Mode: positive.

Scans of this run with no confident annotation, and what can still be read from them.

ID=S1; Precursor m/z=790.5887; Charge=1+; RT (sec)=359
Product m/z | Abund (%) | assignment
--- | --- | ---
57.0704 | 33 | C4H9+
69.0702 | 4 | C5H9+
71.0858 | 34 | C5H11+
73.0650 | 9 | C4H9O+
85.1013 | 21 | C6H13+
87.0441 | 15 | C4H7O2+
89.0597 | 100 | C4H9O2+
90.0631 | 5 | 
117.0911 | 7 | C6H13O2+
133.0862 | 46 | C6H13O3+
177.1124 | 7 | C8H17O4+
Interpretation: Ion C39H84NO14+, likely [M+NH4]+ of C39H80O14; structure open. Likely class: Organooxygen compounds.
Candidates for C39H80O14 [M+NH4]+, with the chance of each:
  CCCCCCCCCCCCCOCCOCCOCCOCCOCCOCCOCCOCCOCCOCCOCCOCCOCCO: 0.26
  CC(C)CCCCCCCCCCOCCOCCOCCOCCOCCOCCOCCOCCOCCOCCOCCOCCOCCO: 0.05
  other: 0.69

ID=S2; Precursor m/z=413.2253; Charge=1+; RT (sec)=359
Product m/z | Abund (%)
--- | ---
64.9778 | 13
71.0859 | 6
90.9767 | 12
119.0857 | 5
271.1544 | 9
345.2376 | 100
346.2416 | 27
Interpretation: Low-mass fragments fit 119.0857 C9H11+, 71.0859 C5H11+.

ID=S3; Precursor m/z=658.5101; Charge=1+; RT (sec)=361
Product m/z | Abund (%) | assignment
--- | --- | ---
57.0703 | 34 | C4H9+
69.0702 | 4 | C5H9+
71.0858 | 38 | C5H11+
73.0650 | 6 | C4H9O+
85.1013 | 25 | C6H13+
87.0441 | 9 | C4H7O2+
89.0597 | 100 | C4H9O2+
117.0911 | 7 | C6H13O2+
133.0862 | 62 | C6H13O3+
177.1124 | 15 | C8H17O4+
Interpretation: [M+NH4]+ of C33H68O11; a weak lead is C13-Alcohol-10-ethoxylate, CCCCCCCCCCCCCOCCOCCOCCOCCOCCOCCOCCOCCOCCOCCO or something close to it. Likely class: Organooxygen compounds.
Candidates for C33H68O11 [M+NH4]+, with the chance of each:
  C13-Alcohol-10-ethoxylate, CCCCCCCCCCCCCOCCOCCOCCOCCOCCOCCOCCOCCOCCOCCO: 0.38
  CC(C)CCCCCCCCCCOCCOCCOCCOCCOCCOCCOCCOCCOCCOCCO: 0.04
  other: 0.58

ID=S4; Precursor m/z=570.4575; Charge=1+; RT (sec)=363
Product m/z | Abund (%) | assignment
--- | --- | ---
57.0704 | 41 | C4H9+
69.0702 | 4 | C5H9+
71.0858 | 41 | C5H11+
73.0651 | 6 | C4H9O+
85.1013 | 29 | C6H13+
87.0441 | 6 | C4H7O2+
89.0597 | 100 | C4H9O2+
99.1169 | 5 | C7H15+
111.1170 | 4 | C8H15+
117.0911 | 6 | C6H13O2+
133.0862 | 72 | C6H13O3+
134.0894 | 4 | 
177.1124 | 20 | C8H17O4+
221.1384 | 5 | C10H21O5+
371.2276 | 8 | C16H35O9+ (C13H29N lost)
Interpretation: [M+NH4]+ of C29H60O9; a weak lead is CCCCCCCCCCCCCOCCOCCOCCOCCOCCOCCOCCOCCO or something close to it. Likely class: Organooxygen compounds.
Candidates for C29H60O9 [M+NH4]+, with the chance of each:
  CCCCCCCCCCCCCOCCOCCOCCOCCOCCOCCOCCOCCO: 0.41
  CC(C)CCCCCCCCCCOCCOCCOCCOCCOCCOCCOCCOCCO: 0.10
  other: 0.49

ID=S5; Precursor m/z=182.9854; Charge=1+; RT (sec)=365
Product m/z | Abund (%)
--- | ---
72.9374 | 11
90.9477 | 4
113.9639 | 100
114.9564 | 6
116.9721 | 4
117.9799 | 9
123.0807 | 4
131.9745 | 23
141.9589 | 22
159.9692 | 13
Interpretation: Likely inorganic or metal-containing ion.

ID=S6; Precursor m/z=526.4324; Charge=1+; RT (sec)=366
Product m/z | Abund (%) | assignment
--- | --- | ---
57.0704 | 40 | C4H9+
69.0702 | 4 | C5H9+
71.0858 | 38 | C5H11+
73.0651 | 4 | C4H9O+
85.1013 | 27 | C6H13+
89.0597 | 100 | 
90.0631 | 5 | 
117.0911 | 4 | C6H13O2+
133.0862 | 61 | 
177.1124 | 13 | 
327.2014 | 11 | C14H31O8+ (C13H29N lost)
Interpretation: [M+NH4]+ of C27H56O8; a weak lead is CCCCCCCCCCCCCOCCOCCOCCOCCOCCOCCOCCO or something close to it. Likely class: Organooxygen compounds.
Candidates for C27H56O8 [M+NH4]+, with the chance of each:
  CCCCCCCCCCCCCOCCOCCOCCOCCOCCOCCOCCO: 0.69
  CC(C)CCCCCCCCCCOCCOCCOCCOCCOCCOCCOCCO: 0.04
  other: 0.27

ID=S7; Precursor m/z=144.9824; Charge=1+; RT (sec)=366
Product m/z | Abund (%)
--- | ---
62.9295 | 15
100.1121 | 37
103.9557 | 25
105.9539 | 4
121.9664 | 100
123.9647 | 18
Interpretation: Likely inorganic or metal-containing ion.

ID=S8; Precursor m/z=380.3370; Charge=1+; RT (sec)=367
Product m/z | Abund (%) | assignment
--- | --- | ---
57.0704 | 18 | C4H9+
71.0858 | 19 | C5H11+
85.1012 | 14 | C6H13+
89.0597 | 100 | 
90.0630 | 7 | 
90.9766 | 17 | 
91.8883 | 4 | 
97.1012 | 4 | C7H13+
107.0705 | 6 | C4H11O3+
107.9668 | 13 | 
123.0418 | 4 | 
133.0862 | 34 | 
151.0968 | 6 | C6H15O4+
158.9639 | 7 | 
195.1231 | 53 | C8H19O5+ (C12H27N lost)
363.3106 | 9 | C20H43O5+ (NH3 lost)
Interpretation: [M+NH4]+ of C20H42O5; a weak lead is 3,6,9,12-Tetraoxatetracosan-1-ol, CCCCCCCCCCCCOCCOCCOCCOCCO or something close to it. Likely class: Organooxygen compounds.
Candidates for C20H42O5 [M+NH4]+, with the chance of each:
  3,6,9,12-Tetraoxatetracosan-1-ol, CCCCCCCCCCCCOCCOCCOCCOCCO: 0.67
  2-[2-[2-(2-dodecan-2-yloxyethoxy)ethoxy]ethoxy]ethanol, CCCCCCCCCCC(C)OCCOCCOCCOCCO: 0.09
  2-[2-[2-(2-dodecan-3-yloxyethoxy)ethoxy]ethoxy]ethanol, CCCCCCCCCC(CC)OCCOCCOCCOCCO: 0.06
  other: 0.18

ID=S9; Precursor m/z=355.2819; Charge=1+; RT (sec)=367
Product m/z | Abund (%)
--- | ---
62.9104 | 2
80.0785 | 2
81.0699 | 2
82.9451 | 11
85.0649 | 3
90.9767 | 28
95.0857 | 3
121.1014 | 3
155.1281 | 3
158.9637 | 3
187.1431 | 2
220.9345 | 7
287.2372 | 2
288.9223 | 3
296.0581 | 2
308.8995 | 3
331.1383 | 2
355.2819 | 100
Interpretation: Composition C19H40NaO4+; not identified further. Another ion of the same compound would help confirm this.

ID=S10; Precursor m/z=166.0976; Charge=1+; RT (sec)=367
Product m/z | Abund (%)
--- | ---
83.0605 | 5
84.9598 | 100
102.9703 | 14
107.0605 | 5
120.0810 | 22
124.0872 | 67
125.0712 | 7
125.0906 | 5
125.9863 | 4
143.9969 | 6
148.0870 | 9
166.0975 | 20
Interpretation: Ion C8H12N3O+, likely [M+H]+ of C8H11N3O; structure open. Some main peaks are unassigned, so the spectrum may be mixed.

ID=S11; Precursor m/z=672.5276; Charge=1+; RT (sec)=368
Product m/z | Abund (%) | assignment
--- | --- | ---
57.0704 | 54 | C4H9+
71.0858 | 56 | C5H11+
73.0652 | 7 | C4H9O+
83.0857 | 9 | C6H11+
85.1013 | 37 | C6H13+
87.0442 | 13 | C4H7O2+
89.0598 | 100 | C4H9O2+
101.0791 | 5 | 
103.0390 | 31 | C4H7O3+
117.0912 | 9 | C6H13O2+
128.0689 | 5 | 
131.0709 | 7 | C6H11O3+
133.0862 | 50 | C6H13O3+
147.0654 | 6 | C6H11O4+
157.1891 | 5 | 
175.9689 | 6 | 
328.0654 | 5 | 
342.2704 | 5 | 
375.1866 | 5 | C14H31O11+
492.5469 | 6 | 
499.0335 | 5 | 
533.1254 | 5 | 
Interpretation: [M+NH4]+ of C34H70O11; a weak lead is CCCCCCCCCCCCCCOCCOCCOCCOCCOCCOCCOCCOCCOCCOCCO or something close to it. Likely class: Organooxygen compounds.
Candidates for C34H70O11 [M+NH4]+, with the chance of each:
  CCCCCCCCCCCCCCOCCOCCOCCOCCOCCOCCOCCOCCOCCOCCO: 0.57
  other: 0.43

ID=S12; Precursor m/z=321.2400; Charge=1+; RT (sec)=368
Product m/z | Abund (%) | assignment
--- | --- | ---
57.0704 | 9 | C4H9+
71.0130 | 12 | C3H3O2+
89.0233 | 100 | C3H5O3+
90.0268 | 7 | 
91.8877 | 6 | 
145.0861 | 39 | C7H13O3+ (C11H21Na lost)
146.0895 | 7 | 
184.8893 | 20 | 
252.8766 | 6 | 
321.2400 | 24 | C18H34NaO3+ (precursor)
Interpretation: Ion formula probably C18H34NaO3+. This scan alone may not settle the call.

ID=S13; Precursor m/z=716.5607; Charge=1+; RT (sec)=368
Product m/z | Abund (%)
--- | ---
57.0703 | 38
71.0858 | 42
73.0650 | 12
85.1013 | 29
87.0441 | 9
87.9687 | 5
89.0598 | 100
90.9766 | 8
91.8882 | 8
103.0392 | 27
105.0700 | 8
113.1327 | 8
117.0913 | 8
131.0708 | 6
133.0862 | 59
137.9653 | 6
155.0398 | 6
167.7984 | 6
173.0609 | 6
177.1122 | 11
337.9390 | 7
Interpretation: Low-mass fragments fit 133.0862 C6H13O3+, 131.0708 C6H11O3+, 117.0913 C6H13O2+, 113.1327 C8H17+, 105.0700 C8H9+, 103.0392 C4H7O3+, 89.0598 C4H9O2+, 87.0441 C4H7O2+, 85.1013 C6H13+, 73.0650 C4H9O+, 71.0858 C5H11+, 57.0703 C4H9+. Often a marker: 133.0862 (polyethylene glycol unit), 89.0598 (polyethylene glycol unit); isomers are possible.

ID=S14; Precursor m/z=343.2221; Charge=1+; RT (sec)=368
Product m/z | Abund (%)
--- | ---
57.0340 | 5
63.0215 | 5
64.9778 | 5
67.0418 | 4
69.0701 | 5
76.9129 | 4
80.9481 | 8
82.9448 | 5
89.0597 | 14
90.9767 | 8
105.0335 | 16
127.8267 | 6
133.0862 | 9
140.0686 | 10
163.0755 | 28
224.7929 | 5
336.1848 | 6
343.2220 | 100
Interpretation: Low-mass fragments fit 133.0862 C6H13O3+, 89.0597 C4H9O2+, 69.0701 C5H9+. Often a marker: 133.0862 (polyethylene glycol unit), 89.0597 (polyethylene glycol unit); isomers are possible.

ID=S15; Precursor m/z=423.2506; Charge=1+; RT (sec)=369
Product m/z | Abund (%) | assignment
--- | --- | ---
152.9948 | 18 | C3H6O5P+
162.9790 | 19 | C4H4O5P+
180.9898 | 100 | C4H6O6P+
181.9931 | 5 | 
237.0522 | 10 | C8H14O6P+ (C12H26O lost)
Interpretation: [M+H]+ of C20H39O7P; best candidate, uncertain: dibutyl 2-dibutoxyphosphorylbutanedioate, CCCCOC(=O)CC(C(=O)OCCCC)P(=O)(OCCCC)OCCCC. Likely class: Organic phosphonic acids and derivatives.
Candidates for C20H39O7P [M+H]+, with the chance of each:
  dibutyl 2-dibutoxyphosphorylbutanedioate, CCCCOC(=O)CC(C(=O)OCCCC)P(=O)(OCCCC)OCCCC: 0.63
  other: 0.37
